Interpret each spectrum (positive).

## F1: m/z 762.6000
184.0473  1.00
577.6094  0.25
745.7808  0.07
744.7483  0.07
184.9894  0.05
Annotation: Tentatively the lipid PC 34:0 (C42H84NO8P, [M+H]+). tR 3674 s.

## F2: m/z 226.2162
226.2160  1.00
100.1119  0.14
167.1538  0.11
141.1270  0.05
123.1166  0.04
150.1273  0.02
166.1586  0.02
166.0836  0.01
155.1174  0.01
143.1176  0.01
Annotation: Ion formula probably C14H28NO+. The call may need more than this one scan. tR 3683 s.
Peak formulas, by exact mass: 226.2160 = precursor; 166.1586 = C11H20N+ (C3H8O lost); 141.1270 = C9H17O+ (C5H11N lost); 123.1166 = C9H15+; 100.1119 = C6H14N+

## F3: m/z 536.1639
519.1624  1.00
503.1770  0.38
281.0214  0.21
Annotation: Reads as siloxane background ion. A better scan would help confirm this. tR 3716 s.

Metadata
Organism or sample type: Homo sapiens
Acquired on: LTQ Orbitrap Velos
Method: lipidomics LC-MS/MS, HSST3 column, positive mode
Material: primary lung fibroblasts
Treatment: icMERS-CoV infection
Time: 36 h
Data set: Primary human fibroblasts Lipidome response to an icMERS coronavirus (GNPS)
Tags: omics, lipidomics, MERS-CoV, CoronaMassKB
